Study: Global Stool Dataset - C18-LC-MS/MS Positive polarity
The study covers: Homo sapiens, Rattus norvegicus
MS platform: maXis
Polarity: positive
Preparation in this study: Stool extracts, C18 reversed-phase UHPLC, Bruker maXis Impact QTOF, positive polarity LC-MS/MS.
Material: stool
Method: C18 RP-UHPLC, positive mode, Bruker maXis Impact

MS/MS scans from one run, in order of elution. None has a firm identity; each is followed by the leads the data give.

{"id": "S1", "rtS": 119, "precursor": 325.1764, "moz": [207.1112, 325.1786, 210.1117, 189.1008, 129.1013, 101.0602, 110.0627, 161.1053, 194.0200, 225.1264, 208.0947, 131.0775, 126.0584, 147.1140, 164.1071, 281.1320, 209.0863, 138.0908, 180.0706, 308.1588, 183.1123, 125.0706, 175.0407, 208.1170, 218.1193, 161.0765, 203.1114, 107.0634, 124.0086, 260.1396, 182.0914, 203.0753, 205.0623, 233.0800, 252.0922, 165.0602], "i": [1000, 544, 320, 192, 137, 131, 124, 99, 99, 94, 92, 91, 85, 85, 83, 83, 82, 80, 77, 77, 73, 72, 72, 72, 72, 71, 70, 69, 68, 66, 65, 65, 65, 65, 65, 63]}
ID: By mass alone: 101.0602 C5H9O2+. Tentative formulas, best first: C16H25N2O5+ (score 0.10, explains 63%). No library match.

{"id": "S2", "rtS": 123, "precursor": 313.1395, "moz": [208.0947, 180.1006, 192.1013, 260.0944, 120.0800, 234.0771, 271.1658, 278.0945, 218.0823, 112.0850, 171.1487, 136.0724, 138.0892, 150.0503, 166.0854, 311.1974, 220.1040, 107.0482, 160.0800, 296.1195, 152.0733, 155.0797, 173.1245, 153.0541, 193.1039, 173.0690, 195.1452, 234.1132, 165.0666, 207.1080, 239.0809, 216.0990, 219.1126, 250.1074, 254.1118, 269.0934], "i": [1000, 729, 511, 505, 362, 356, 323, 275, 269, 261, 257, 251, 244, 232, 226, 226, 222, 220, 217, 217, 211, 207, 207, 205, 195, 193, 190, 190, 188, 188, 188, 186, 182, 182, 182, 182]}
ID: Tentative formulas, best first: C14H21N2O6+ (score 0.18, explains 59%). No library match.

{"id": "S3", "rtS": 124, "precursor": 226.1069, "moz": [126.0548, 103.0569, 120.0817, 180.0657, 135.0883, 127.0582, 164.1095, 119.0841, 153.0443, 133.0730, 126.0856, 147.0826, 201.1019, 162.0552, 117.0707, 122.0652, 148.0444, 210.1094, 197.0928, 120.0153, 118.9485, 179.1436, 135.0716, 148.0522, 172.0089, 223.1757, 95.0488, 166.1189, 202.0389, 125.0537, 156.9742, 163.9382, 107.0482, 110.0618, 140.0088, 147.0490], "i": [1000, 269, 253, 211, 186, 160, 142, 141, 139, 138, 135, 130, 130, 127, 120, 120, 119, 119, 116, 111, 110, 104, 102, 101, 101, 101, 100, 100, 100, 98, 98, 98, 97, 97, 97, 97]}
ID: Neutral losses: C2H6O to 180.0657. Best ion formula, uncertain: C11H16NO4+. (p = 0.62)

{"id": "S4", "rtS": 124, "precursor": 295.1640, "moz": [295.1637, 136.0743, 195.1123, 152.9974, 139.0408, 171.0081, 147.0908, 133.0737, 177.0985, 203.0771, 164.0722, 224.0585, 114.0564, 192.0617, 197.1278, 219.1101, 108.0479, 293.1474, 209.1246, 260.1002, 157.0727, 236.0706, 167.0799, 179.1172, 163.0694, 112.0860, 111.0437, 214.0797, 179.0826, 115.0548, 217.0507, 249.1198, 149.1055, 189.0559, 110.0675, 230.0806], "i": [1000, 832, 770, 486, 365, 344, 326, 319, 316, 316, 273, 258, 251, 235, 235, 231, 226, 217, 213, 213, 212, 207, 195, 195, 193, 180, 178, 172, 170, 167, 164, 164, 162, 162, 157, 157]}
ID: Neutral losses: C6H10O4 to 149.1055. Best ion formula, uncertain: C15H23N2O4+. This scan alone may not settle the call.

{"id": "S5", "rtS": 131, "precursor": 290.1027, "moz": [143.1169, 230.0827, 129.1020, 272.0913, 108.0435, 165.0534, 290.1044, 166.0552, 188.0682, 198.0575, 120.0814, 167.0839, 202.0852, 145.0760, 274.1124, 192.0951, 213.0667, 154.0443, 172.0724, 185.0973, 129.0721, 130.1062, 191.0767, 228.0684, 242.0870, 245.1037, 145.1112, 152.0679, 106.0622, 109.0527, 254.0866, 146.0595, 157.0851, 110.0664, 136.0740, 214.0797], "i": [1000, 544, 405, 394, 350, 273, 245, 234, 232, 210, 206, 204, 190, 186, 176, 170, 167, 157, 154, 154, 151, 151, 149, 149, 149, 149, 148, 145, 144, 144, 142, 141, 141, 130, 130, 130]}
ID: Neutral losses: H2O to 272.0913, C2H4O2 to 230.0827. Best ion formula, uncertain: C15H16NO5+. This scan alone may not settle the call.

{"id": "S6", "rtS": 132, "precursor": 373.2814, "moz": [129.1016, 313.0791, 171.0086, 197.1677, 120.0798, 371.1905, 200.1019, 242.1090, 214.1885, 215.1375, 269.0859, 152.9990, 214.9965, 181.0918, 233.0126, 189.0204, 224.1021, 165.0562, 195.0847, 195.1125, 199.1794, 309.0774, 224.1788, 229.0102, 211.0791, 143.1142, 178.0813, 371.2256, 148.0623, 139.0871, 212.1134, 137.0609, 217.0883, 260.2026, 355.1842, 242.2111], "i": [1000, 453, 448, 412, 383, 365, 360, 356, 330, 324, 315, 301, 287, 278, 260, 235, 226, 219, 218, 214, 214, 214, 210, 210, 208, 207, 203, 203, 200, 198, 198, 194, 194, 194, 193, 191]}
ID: Composition C18H37N4O4+; not identified further. This scan alone may not settle the call.

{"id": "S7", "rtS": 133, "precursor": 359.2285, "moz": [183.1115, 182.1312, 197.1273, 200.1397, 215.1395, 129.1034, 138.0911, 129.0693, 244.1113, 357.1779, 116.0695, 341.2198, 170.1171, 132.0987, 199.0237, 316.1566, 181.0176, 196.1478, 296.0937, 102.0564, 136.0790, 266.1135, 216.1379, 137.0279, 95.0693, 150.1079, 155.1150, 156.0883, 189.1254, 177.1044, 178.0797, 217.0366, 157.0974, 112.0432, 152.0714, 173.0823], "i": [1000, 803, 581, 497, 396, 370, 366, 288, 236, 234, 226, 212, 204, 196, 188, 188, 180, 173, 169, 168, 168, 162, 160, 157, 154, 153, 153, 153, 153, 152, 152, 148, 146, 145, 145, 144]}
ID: By mass alone: 152.0714 C8H10NO2+, 129.0693 C10H9+, 116.0695 C5H10NO2+. Tentative formulas, best first: C16H31N4O5+ (score 0.27, explains 59%). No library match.

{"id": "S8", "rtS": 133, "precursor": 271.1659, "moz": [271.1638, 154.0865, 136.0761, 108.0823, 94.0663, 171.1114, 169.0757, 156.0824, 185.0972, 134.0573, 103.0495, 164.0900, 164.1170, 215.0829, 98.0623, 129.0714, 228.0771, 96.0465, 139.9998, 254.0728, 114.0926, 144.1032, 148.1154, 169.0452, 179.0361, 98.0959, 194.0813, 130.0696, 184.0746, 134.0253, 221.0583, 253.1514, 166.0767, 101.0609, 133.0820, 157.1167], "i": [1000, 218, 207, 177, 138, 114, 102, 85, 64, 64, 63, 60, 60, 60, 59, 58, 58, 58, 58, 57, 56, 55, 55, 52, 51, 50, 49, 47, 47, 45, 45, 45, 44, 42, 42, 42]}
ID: Best ion formula, uncertain: C13H23N2O4+. This scan alone may not settle the call.

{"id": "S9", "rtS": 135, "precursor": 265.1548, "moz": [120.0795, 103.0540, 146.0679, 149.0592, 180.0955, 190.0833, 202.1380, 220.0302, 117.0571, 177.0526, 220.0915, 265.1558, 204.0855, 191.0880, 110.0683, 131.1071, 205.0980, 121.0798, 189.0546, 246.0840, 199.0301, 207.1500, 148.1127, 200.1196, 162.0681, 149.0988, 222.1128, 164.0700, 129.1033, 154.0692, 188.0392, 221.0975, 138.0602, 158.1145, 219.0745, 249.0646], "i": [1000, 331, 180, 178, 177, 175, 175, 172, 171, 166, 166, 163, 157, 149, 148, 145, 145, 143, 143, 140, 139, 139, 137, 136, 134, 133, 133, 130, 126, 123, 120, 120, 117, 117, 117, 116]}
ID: Peaks explained: 149.0592 C9H9O2+, 120.0795 C8H10N+, 103.0540 C8H7+. Best ion formula, uncertain: C14H21N2O3+.

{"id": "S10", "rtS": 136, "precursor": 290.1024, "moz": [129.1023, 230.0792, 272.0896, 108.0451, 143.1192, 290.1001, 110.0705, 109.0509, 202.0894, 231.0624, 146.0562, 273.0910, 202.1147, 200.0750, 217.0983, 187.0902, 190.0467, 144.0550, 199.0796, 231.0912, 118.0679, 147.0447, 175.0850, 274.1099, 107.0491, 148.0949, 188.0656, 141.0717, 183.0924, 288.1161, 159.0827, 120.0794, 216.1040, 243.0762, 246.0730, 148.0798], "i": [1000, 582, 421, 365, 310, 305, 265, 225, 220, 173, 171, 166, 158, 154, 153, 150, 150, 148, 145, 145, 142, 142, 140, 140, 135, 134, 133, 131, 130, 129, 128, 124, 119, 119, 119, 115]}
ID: Best ion formula, uncertain: C15H16NO5+. This scan alone may not settle the call. Much of the strong signal is not assigned to this ion.

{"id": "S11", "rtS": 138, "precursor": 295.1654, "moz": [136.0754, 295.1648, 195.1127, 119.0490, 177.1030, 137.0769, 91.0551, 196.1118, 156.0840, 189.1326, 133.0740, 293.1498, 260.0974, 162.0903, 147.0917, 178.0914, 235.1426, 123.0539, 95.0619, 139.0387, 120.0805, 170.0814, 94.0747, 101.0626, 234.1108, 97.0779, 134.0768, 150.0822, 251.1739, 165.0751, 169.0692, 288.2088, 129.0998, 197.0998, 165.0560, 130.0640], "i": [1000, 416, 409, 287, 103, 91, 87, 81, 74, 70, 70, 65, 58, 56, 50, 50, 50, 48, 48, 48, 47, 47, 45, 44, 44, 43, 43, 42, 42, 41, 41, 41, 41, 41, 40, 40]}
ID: C15H23N2O4+; most likely C15H22N2O4 as [M+H]+. No structure assigned. Likely class: Carboxylic acids and derivatives. (p = 0.84).
Candidates for C15H22N2O4 [M+H]+, with the chance of each: 2-(6-aminohexanoylamino)-3-(4-hydroxyphenyl)propanoic acid, NCCCCCC(=O)NC(Cc1ccc(O)cc1)C(=O)O (0.06); H-Tyr-Ile-OH, CCC(C)C(NC(=O)C(N)Cc1ccc(O)cc1)C(=O)O (0.06); Ile-Tyr, CCC(C)C(N)C(=O)NC(Cc1ccc(O)cc1)C(=O)O (0.03); none of these (0.85)

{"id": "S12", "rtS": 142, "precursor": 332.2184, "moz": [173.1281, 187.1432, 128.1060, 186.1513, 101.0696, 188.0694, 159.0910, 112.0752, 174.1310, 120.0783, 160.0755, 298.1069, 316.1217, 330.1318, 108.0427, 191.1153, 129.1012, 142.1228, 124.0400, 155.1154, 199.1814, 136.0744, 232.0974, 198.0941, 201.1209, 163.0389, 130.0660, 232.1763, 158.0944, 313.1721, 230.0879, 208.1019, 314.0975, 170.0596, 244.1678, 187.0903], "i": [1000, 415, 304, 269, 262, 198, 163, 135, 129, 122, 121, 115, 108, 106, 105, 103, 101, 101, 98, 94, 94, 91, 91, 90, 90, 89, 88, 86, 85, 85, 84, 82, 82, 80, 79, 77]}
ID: C15H30N3O5+; most likely C15H29N3O5 as [M+H]+. No structure assigned. This scan alone may not settle the call. (p = 0.91)

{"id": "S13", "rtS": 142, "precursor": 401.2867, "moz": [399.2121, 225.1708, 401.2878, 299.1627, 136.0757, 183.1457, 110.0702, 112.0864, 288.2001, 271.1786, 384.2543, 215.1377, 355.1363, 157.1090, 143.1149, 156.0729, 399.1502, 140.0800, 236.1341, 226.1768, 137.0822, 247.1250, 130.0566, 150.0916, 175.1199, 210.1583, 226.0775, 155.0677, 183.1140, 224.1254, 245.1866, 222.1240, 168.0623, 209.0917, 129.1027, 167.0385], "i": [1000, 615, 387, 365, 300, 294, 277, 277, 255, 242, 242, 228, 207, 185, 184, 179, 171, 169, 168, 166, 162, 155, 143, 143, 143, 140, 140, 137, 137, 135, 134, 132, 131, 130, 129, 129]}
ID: C18H37N6O4+; most likely C18H36N6O4 as [M+H]+. No structure assigned. Likely class: Polypeptides. This scan alone may not settle the call. (p = 0.89)

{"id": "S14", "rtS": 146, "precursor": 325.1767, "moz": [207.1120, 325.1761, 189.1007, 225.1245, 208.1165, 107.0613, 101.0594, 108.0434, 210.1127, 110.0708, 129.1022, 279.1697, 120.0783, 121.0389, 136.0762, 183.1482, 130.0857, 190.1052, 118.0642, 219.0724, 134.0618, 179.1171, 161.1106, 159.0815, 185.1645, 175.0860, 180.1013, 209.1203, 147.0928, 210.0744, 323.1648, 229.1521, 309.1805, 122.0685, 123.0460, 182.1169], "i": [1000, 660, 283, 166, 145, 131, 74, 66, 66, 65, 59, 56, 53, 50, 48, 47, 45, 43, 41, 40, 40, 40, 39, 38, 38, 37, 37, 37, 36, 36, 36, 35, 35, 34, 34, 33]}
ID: Fragments: 225.1245 C11H17N2O3+, 207.1120 C11H15N2O2+, 189.1007 C11H13N2O+. Best ion formula, uncertain: C16H25N2O5+. (p = 0.84)

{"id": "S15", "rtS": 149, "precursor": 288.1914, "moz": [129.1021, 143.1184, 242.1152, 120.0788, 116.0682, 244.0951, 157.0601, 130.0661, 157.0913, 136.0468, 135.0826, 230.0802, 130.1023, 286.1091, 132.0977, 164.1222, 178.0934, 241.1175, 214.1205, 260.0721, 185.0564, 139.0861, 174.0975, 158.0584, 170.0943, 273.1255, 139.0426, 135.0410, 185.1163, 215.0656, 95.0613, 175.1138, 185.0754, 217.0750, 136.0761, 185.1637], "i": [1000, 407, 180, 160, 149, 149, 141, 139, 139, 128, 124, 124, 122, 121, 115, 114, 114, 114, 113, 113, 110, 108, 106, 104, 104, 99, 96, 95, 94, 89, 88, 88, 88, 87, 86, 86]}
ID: C13H26N3O4+; most likely C13H25N3O4 as [M+H]+. No structure assigned. (p = 0.83)

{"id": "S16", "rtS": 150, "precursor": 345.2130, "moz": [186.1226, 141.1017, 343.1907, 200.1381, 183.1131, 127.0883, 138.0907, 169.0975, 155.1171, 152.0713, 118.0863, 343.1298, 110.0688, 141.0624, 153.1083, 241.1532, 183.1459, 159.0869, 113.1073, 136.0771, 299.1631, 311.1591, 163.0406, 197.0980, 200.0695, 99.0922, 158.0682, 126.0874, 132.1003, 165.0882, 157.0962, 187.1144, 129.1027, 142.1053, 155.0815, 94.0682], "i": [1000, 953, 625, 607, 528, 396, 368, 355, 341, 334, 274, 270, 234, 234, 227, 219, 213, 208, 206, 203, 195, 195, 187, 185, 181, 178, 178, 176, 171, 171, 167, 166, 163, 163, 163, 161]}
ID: C15H29N4O5+; most likely C15H28N4O5 as [M+H]+. No structure assigned. This scan alone may not settle the call. (p = 0.92).
Candidates for C15H28N4O5 [M+H]+, with the chance of each: Asn-Val-Leu, CC(C)CC(NC(=O)C(NC(=O)C(N)CC(N)=O)C(C)C)C(=O)O (0.17); Asn-Val-Ile, CCC(C)C(NC(=O)C(NC(=O)C(N)CC(N)=O)C(C)C)C(=O)O (0.05); none of these (0.78)
